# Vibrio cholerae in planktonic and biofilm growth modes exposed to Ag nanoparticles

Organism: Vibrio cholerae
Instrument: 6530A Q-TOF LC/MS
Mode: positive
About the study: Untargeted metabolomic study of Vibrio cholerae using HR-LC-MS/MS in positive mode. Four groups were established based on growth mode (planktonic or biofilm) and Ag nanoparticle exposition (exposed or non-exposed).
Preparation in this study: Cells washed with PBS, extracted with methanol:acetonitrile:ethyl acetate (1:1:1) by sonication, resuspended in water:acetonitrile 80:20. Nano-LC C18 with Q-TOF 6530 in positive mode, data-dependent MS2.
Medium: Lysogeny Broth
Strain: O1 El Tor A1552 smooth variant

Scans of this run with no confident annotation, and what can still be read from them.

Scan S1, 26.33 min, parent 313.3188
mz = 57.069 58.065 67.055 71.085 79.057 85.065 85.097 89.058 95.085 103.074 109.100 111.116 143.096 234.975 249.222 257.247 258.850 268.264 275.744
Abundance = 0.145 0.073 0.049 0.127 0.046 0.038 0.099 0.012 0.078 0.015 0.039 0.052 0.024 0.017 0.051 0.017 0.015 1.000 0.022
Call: Low-mass fragments fit 111.116 C8H15+, 71.085 C5H11+, 58.065 C3H8N+, 57.069 C4H9+. No confident formula. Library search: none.

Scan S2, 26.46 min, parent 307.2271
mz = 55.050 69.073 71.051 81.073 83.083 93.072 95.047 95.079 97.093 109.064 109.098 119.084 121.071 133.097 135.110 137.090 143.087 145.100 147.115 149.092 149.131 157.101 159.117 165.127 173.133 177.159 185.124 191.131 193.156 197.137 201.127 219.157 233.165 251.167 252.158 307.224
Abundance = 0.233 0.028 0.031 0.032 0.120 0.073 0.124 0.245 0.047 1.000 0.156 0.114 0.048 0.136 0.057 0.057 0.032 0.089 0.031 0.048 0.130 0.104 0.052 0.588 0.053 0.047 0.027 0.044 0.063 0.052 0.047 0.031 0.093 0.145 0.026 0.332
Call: Likely formula C19H30O3 ([M+H]+, ion C19H31O3+).
Peak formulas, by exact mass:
m/z 109.064 C7H9O+
m/z 145.100 C11H13+
m/z 149.131 C11H17+
m/z 157.101 C12H13+
m/z 159.117 C12H15+
m/z 165.127 C11H17O+
m/z 173.133 C13H17+
m/z 307.224 C19H31O3+ (precursor)

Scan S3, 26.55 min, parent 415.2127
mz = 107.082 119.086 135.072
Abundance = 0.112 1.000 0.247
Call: Ion formula probably C24H31O6+.
Possible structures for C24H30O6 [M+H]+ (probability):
Dimethyldibenzylidene sorbitol, Cc1ccc(C2OC3COC(c4ccc(C)c(C)c4)OC3C(C(O)CO)O2)cc1C (0.42)
CCc1ccc(C2OC3COC(c4ccc(CC)cc4)OC3C(C(O)CO)O2)cc1 (0.03)
other (0.55)
Peak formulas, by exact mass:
m/z 119.086 C9H11+

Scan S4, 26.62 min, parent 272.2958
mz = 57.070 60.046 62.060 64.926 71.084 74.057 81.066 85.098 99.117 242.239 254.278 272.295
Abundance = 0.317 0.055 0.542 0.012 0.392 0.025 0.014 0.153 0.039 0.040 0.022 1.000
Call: Likely formula C17H37NO ([M+H]+, ion C17H38NO+). A better scan would help confirm this.
Peak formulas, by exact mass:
m/z 57.070 C4H9+
m/z 62.060 C2H8NO+
m/z 99.117 C7H15+
m/z 272.295 C17H38NO+ (precursor)

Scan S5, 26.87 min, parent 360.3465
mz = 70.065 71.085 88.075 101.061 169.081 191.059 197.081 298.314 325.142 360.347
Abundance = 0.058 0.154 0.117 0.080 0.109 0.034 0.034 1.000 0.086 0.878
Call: Low-mass fragments fit 88.075 C4H10NO+, 71.085 C5H11+, 70.065 C4H8N+. No confident formula. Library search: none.

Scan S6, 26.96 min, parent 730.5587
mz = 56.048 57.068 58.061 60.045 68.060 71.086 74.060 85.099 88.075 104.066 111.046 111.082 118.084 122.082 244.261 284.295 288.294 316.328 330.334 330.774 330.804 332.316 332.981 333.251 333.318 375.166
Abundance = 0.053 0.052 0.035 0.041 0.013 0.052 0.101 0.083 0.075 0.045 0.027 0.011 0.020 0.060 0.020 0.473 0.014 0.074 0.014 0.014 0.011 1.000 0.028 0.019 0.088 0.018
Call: Low-mass fragments fit 122.082 C4H12NO3+, 88.075 C4H10NO+, 74.060 C3H8NO+, 71.086 C5H11+. No confident formula. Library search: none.

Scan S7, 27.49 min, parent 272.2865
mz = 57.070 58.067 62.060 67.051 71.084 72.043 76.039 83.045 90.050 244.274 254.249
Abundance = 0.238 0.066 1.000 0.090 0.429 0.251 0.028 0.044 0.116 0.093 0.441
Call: Low-mass fragments fit 72.043 C3H6NO+, 71.084 C5H11+, 62.060 C2H8NO+, 57.070 C4H9+. No confident formula. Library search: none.

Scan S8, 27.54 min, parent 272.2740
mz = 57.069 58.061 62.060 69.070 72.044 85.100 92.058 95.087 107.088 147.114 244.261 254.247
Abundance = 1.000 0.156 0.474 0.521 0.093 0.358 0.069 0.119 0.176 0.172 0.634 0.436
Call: Low-mass fragments fit 72.044 C3H6NO+, 69.070 C5H9+, 62.060 C2H8NO+, 57.069 C4H9+. No confident formula. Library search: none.
